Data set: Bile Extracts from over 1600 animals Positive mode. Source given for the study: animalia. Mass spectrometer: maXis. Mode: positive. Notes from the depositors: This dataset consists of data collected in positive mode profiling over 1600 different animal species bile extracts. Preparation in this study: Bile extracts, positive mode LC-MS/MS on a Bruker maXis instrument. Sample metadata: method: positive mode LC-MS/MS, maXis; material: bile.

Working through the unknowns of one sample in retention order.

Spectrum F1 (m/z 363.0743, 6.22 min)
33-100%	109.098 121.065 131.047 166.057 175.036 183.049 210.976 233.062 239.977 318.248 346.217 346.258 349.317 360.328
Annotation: Ion formula C19H17NaO4P+; adduct and structure open. Another ion of the same compound would help confirm this.

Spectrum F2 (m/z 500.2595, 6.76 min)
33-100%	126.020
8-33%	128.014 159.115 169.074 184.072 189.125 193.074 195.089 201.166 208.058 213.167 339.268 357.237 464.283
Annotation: Neutral losses: HCl to 464.283.

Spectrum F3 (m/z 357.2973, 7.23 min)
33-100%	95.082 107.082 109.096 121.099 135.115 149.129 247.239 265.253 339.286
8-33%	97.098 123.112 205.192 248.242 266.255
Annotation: Best ion formula, uncertain: C21H41O4+. Another ion of the same compound would help confirm this. Some main peaks are unassigned, so the spectrum may be mixed.

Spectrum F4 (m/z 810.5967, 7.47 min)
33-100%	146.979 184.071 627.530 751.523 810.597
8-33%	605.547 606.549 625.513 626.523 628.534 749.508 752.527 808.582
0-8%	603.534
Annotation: Ion formula C44H86NNaO8P+; adduct and structure open. A better scan would help confirm this.
Assigned peaks: 810.597 = C44H86NNaO8P+ precursor; 751.523 = C41H77NaO8P+ (loss of C3H9N); 184.071 = C9H12O4+•

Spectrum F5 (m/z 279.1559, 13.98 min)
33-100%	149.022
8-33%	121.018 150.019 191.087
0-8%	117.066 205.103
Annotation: Best ion formula, uncertain: C14H24NaO4+.
